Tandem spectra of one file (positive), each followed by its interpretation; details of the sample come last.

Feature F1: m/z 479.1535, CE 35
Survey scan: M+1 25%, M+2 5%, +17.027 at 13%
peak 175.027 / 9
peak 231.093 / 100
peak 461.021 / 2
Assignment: Best ion formula, uncertain: C23H27O11+. A better scan would help confirm this. Some main peaks are unassigned, so the spectrum may be mixed. It comes off at 56.3 min.

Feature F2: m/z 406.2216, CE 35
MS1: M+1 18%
peak 142.002 / 14
peak 160.039 / 100 "C9H6NO2+"
peak 172.091 / 5
peak 173.164 / 8
peak 184.014 / 3
peak 186.121 / 3
peak 187.161 / 2
peak 214.070 / 6
peak 215.173 / 3
peak 216.123 / 17 "C10H18NO4+"
peak 229.273 / 6
peak 239.300 / 3
peak 241.202 / 5
peak 257.207 / 34
peak 258.256 / 11
peak 286.164 / 3
peak 298.258 / 8
peak 310.351 / 8
peak 324.357 / 2
peak 328.268 / 2
peak 342.300 / 8
peak 346.354 / 6
peak 370.395 / 9
peak 387.339 / 5
peak 388.323 / 35
Assignment: Best ion formula, uncertain: C22H32NO6+. It comes off at 63.2 min.

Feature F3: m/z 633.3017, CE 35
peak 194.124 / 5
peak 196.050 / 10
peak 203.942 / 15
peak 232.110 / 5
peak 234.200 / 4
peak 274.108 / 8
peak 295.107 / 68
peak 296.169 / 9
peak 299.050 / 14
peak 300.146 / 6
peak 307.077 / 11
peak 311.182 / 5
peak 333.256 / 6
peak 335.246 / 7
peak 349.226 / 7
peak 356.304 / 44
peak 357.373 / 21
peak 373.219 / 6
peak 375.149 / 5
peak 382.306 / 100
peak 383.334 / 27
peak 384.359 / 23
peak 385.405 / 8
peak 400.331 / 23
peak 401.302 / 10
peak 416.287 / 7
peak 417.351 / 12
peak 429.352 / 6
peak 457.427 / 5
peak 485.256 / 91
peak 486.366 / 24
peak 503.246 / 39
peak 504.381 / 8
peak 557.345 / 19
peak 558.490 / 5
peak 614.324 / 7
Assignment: Formula candidates: C27H50N2NaO11S+ 0.15. It comes off at 67.5 min.

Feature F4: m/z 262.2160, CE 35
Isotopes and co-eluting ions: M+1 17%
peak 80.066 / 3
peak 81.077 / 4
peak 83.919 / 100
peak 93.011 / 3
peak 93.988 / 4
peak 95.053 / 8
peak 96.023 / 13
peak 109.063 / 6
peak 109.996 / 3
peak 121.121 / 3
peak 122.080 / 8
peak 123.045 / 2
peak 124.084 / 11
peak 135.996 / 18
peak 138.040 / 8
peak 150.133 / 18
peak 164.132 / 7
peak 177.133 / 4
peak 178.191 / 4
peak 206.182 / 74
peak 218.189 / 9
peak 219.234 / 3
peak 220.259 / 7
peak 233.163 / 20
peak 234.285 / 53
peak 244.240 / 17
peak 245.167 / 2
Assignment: Best ion formula, uncertain: C17H28NO+. Another ion of the same compound would help confirm this. Some main peaks are unassigned, so the spectrum may be mixed. It comes off at 62.8 min.

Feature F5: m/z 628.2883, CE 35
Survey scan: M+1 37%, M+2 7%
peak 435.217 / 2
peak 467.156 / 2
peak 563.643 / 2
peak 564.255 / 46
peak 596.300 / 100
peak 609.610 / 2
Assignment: Formula candidates: C30H47NO11P+ 0.67. If right, neutral C30H46NO11P, [M+H]+. It comes off at 66.1 min.

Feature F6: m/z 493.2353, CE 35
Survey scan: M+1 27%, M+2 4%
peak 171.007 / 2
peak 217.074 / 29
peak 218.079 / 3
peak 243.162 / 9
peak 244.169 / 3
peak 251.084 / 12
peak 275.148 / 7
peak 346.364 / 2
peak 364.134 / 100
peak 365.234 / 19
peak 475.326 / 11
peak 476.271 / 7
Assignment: Formula candidates: C25H37N2O6S+ 0.10. It comes off at 71.6 min.

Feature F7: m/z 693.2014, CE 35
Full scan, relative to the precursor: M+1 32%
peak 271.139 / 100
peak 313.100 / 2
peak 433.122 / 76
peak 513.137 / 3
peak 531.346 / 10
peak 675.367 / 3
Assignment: Formula candidates: C26H38N4O16P+ 0.12. It comes off at 49.0 min.

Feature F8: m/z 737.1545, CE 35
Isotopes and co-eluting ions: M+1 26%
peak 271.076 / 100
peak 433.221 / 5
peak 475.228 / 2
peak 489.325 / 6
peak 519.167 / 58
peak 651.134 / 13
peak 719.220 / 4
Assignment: Formula candidates: C35H39BrNaO11+ 0.11. It comes off at 49.3 min.

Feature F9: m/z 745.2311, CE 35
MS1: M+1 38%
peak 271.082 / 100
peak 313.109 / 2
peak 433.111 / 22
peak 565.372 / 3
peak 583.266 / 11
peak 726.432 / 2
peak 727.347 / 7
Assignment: Formula candidates: C35H46NaO12S2+ 0.36. It comes off at 54.1 min.

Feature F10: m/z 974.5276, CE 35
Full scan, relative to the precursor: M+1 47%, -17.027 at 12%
peak 495.753 / 4
peak 589.351 / 2
peak 613.662 / 2
peak 632.168 / 2
peak 649.171 / 2
peak 651.211 / 2
peak 659.020 / 5
peak 665.112 / 2
peak 666.349 / 3
peak 710.262 / 2
peak 741.367 / 3
peak 751.492 / 3
peak 752.462 / 2
peak 753.173 / 4
peak 768.881 / 7
peak 770.188 / 17
peak 800.610 / 3
peak 809.114 / 4
peak 812.145 / 3
peak 826.360 / 8
peak 827.683 / 5
peak 844.793 / 25
peak 845.524 / 100 "C44H77O15+"
peak 853.426 / 3
peak 863.164 / 3
peak 883.777 / 5
peak 887.208 / 3
peak 898.497 / 3
peak 899.383 / 13
peak 930.958 / 5
peak 955.235 / 5
peak 956.442 / 27
peak 957.079 / 3
Assignment: Best ion formula, uncertain: C48H80NO19+. A better scan would help confirm this. It comes off at 56.8 min.

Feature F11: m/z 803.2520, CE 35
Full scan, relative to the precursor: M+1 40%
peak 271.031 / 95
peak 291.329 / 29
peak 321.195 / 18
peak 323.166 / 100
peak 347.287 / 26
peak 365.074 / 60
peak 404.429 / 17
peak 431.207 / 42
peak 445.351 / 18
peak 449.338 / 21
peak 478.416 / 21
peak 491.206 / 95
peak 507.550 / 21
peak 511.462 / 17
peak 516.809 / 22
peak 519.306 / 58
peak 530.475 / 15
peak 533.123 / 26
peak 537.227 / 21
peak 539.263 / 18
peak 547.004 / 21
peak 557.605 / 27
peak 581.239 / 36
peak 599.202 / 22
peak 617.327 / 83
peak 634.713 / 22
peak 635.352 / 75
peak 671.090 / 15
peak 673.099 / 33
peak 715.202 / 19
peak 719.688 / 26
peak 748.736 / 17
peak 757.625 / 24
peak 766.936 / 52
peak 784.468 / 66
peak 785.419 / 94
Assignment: Best ion formula, uncertain: C40H44NaO16+. Some main peaks are unassigned, so the spectrum may be mixed. It comes off at 54.2 min.

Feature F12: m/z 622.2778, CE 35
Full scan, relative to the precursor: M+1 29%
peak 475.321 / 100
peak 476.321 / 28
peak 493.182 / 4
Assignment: No confident match or formula. It comes off at 69.3 min.

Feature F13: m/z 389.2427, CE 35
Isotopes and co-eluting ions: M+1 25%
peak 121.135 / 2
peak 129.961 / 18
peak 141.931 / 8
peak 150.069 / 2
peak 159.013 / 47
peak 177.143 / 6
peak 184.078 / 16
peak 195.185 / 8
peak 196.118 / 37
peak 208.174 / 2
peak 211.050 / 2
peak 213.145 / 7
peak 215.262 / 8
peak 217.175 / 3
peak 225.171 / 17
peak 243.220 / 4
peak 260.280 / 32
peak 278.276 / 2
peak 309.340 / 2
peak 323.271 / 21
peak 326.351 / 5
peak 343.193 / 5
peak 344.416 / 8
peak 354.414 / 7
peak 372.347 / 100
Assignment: Best ion formula, uncertain: C22H33N2O4+. Another ion of the same compound would help confirm this. Some main peaks are unassigned, so the spectrum may be mixed. It comes off at 72.1 min.

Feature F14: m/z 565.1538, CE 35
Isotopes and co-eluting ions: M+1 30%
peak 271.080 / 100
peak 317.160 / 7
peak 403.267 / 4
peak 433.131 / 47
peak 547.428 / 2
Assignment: Formula candidates: C24H30NaO14+ 0.32. It comes off at 50.5 min.

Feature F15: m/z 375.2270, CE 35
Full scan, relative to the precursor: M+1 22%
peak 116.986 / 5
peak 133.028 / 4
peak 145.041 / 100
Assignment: Formula candidates: C17H37NaO5P+ 0.11. It comes off at 71.9 min.

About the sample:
Listed for the study as a whole: Petroselinum crispum, blank sample
MS platform: LTQ-FT (Thermo Fisher Scientific)
Run details: organism: Petroselinum crispum; cultivar: Paramount; tissue: root
Title: LC-MS analysis of parsley
Repository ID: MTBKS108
